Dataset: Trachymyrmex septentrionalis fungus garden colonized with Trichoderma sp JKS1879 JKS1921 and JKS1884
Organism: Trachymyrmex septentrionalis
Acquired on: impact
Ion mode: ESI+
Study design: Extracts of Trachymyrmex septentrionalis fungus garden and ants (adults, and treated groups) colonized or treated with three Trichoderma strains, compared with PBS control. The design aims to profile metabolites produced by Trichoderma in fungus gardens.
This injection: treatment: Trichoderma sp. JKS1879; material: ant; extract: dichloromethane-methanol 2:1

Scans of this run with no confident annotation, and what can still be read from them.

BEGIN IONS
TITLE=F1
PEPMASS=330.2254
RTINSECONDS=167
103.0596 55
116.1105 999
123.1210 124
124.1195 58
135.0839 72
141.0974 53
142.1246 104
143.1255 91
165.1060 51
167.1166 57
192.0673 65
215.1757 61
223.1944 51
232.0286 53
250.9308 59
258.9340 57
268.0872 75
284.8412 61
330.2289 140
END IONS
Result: Tentative composition C17H32NO5+. This scan alone may not settle the call. Much of the strong signal is not assigned to this ion.

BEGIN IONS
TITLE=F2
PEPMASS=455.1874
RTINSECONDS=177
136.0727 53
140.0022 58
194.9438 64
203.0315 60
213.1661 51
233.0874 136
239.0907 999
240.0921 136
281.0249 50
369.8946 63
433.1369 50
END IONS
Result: Tentative composition C20H32NaO10+.
Assigned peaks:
  239.0907 = C10H16NaO5+

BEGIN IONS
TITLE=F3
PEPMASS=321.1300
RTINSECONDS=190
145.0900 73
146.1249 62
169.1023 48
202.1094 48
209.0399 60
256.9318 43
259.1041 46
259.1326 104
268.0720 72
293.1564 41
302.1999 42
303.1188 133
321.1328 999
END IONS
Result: Tentative composition C15H22NaO6+.

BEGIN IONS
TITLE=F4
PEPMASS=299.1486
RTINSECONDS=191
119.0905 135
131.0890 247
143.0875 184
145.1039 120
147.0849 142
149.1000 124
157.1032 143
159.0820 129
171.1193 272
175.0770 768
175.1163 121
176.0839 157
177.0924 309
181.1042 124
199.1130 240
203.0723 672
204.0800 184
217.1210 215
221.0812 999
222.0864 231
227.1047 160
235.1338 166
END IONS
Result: Ion formula C15H23O6+; adduct and structure open. This scan alone may not settle the call.

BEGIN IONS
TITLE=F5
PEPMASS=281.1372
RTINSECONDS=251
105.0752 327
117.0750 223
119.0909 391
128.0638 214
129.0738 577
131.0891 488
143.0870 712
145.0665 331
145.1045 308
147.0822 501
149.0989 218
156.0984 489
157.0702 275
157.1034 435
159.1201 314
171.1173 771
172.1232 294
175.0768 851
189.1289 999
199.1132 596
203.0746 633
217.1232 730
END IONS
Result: Ion formula C15H21O5+; adduct and structure open. This scan alone may not settle the call.

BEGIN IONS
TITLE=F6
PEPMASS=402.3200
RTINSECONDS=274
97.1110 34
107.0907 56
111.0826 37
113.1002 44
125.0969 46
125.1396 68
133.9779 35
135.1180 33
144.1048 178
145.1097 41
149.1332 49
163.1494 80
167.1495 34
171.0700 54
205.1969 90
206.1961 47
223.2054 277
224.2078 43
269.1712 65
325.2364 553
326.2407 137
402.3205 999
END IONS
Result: Fragments with one fitting formula: 163.1494 C12H19+, 149.1332 C11H17+, 135.1180 C10H15+, 125.0969 C8H13O+. No formula scored well. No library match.

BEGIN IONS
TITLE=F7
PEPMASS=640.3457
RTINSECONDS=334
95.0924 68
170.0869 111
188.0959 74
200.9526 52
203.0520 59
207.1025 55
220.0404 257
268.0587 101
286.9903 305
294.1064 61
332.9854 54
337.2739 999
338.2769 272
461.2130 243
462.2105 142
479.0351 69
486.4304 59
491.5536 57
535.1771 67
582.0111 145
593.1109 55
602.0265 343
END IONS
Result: Tentative composition C29H55NO12P+. This scan alone may not settle the call.

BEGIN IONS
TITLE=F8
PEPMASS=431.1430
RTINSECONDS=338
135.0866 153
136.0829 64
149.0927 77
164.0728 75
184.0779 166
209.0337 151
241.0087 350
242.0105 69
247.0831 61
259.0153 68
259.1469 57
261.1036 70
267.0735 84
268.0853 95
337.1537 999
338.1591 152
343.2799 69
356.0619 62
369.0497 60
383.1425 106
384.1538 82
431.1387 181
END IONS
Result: [M+Na]+ of C20H28N2O3S2; a weak lead is bis(methylthio)silvatin, CSC1C(=O)N(C)C(Cc2ccc(OCC=C(C)C)cc2)(SC)C(=O)N1C or something close to it. Class: Carboxylic acids and derivatives.
Candidates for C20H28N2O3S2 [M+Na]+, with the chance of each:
  bis(methylthio)silvatin, CSC1C(=O)N(C)C(Cc2ccc(OCC=C(C)C)cc2)(SC)C(=O)N1C, p=61%
  CC=C(C)COc1ccc(CC2(SC)C(=O)N(C)C(SC)C(=O)N2C)cc1, p=6%
  other, p=33%
Assigned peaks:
  149.0927 = C5H13N2O3+
  184.0779 = C7H15NNaOS+
  209.0337 = C10H6N2NaO2+
  241.0087 = C7H10N2NaO2S2+
  247.0831 = C11H19O2S2+
  259.0153 = C10H8N2NaO3S+
  261.1036 = C12H18N2NaOS+
  337.1537 = C18H22N2NaO3+ (loss of C2H6S2)
  383.1425 = C19H24N2NaO3S+ (loss of CH4S)

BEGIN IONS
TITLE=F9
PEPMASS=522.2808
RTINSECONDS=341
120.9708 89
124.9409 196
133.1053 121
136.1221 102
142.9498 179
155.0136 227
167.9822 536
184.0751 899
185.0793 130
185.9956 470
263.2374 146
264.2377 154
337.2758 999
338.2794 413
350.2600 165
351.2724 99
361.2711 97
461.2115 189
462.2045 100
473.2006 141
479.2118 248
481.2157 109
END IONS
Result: A weak lead: LPS 18:2, C24H44NO9P, [M+H]+.
Assigned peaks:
  184.0751 = C5H15NO4P+
  185.9956 = C6H5NO4P+
  263.2374 = C18H31O+
  337.2758 = C21H37O3+

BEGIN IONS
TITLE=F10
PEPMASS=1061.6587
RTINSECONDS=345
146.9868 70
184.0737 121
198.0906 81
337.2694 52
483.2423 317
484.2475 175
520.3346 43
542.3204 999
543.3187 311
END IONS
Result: Tentative composition C50H90N10NaO13+. Another ion of the same compound would help confirm this. Much of the strong signal is not assigned to this ion.

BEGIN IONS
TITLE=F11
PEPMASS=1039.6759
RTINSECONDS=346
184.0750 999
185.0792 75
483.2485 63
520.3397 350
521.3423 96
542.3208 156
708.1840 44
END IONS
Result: Tentative composition C52H101N2O14P2+.
Assigned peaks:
  184.0750 = C5H15NO4P+

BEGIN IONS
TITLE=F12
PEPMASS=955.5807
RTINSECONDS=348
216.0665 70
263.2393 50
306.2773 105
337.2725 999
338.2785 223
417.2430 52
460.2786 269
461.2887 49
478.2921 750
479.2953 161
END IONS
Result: Tentative composition C46H89N2O14P2+.
Assigned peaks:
  216.0665 = C12H10NO3+
  263.2393 = C18H31O+
  337.2725 = C16H37N2O5+

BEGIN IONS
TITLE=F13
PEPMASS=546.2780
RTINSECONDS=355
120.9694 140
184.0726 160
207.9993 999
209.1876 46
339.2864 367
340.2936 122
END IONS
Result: C24H46NNaO9P+; most likely C24H46NO9P as [M+Na]+. No structure assigned. This scan alone may not settle the call.
Assigned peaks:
  120.9694 = C2H2O4P+
  207.9993 = C3H8NNaO6P+

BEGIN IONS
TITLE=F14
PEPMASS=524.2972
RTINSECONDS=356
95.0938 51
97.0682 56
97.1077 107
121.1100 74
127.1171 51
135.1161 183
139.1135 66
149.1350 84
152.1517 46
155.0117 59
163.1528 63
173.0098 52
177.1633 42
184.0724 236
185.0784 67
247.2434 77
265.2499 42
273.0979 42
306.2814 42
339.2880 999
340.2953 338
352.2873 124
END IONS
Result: Ion formula C24H47NO9P+; adduct and structure open. This scan alone may not settle the call.

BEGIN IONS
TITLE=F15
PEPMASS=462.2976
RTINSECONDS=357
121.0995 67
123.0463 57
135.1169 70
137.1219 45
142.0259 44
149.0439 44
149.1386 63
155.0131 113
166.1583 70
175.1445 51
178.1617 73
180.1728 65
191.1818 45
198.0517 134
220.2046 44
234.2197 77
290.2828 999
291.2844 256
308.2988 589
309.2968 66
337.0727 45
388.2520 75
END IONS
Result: Tentative composition C23H45NO6P+. This scan alone may not settle the call.

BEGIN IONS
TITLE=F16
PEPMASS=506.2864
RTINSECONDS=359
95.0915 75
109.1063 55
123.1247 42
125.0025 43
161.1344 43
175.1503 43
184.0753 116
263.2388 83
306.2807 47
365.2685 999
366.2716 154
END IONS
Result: Tentative composition C24H45NO8P+. This scan alone may not settle the call.

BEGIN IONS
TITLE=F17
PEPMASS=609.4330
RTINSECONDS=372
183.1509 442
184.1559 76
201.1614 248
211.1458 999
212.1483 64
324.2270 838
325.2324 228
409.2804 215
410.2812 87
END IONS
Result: C31H57N6O6+; most likely C31H56N6O6 as [M+H]+. No structure assigned.
Candidates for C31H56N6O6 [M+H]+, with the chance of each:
  CCC(C)C(NC(=O)C1CCCN1)C(=O)NC(CC(C)C)C(=O)NC(C)(C)C(=O)N1CCCC1C(=O)NC(CO)C(C)C, p=12%
  other, p=88%
Assigned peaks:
  183.1509 = C10H19N2O+
  201.1614 = C10H21N2O2+
  211.1458 = C11H19N2O2+
  409.2804 = C16H37N6O6+

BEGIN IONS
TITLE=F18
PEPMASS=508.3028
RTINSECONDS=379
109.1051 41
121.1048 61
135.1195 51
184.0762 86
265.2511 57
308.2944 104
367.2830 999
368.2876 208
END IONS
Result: Tentative composition C24H47NO8P+. This scan alone may not settle the call.

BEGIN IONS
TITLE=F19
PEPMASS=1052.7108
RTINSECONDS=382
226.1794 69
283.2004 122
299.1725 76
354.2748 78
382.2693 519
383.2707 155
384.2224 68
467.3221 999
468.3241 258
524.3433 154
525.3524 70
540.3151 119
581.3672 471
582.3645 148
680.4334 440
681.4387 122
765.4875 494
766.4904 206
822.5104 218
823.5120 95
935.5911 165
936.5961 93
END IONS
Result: [M+H]+ of C51H93N11O12; a weak lead is CCCCCCCC(=O)NC(C)(CC)C(=O)NCC(=O)NC(C(=O)NC(C)(C)C(=O)NCC(=O)NCC(=O)NC(C(=O)NC(C)(C)C(=O)NCC(=O)NC(C(=O)NC(CO)CC(C)C)C(C)CC)C(C)C)C(C)C or something close to it.
Candidates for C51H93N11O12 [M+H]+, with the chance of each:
  CCCCCCCC(=O)NC(C)(CC)C(=O)NCC(=O)NC(C(=O)NC(C)(C)C(=O)NCC(=O)NCC(=O)NC(C(=O)NC(C)(C)C(=O)NCC(=O)NC(C(=O)NC(CO)CC(C)C)C(C)CC)C(C)C)C(C)C, p=31%
  Hypocrin NPDG G, CCCCCCCC(=O)NC(C)(C)C(=O)NCC(=O)NC(CC(C)C)C(=O)NC(C)(C)C(=O)NCC(=O)NCC(=O)NC(C(=O)NC(C)(C)C(=O)NCC(=O)NC(C(=O)NC(CO)CC(C)C)C(C)CC)C(C)C, p=4%
  other, p=65%
Assigned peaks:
  226.1794 = C9H20N7+
  283.2004 = C11H23N8O+
  354.2748 = C15H32N9O+
  384.2224 = C12H30N7O7+
  680.4334 = C28H58N9O10+
  765.4875 = C32H65N10O11+
  936.5961 = C44H78N11O11+

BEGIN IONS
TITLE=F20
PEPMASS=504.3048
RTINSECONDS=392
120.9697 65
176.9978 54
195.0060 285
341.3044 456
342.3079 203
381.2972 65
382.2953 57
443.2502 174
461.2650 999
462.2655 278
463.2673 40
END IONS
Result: A weak lead: LPE 18:0, C23H48NO7P, [M+Na]+. This scan alone may not settle the call.
Assigned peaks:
  120.9697 = C2H2O4P+
  382.2953 = C20H41NNaO4+
  461.2650 = C21H43NaO7P+ (loss of C2H5N)

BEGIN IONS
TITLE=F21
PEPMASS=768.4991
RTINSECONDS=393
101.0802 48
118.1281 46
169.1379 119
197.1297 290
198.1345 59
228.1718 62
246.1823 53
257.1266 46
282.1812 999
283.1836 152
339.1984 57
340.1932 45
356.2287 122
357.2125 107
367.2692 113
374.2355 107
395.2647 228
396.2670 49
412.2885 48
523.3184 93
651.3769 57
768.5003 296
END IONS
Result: Tentative composition C36H66N9O9+.
Assigned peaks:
  197.1297 = C10H17N2O2+
  228.1718 = C11H22N3O2+
  246.1823 = C11H24N3O3+
  339.1984 = C22H27O3+
  340.1932 = C21H26NO3+
  367.2692 = C14H35N6O5+
  651.3769 = C31H51N6O9+
  768.5003 = precursor

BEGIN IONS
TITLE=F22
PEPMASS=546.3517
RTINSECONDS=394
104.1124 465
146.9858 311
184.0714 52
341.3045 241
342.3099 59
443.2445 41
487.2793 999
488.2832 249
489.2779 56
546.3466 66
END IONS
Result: Ion formula C26H54NNaO7P+; adduct and structure open. This scan alone may not settle the call.
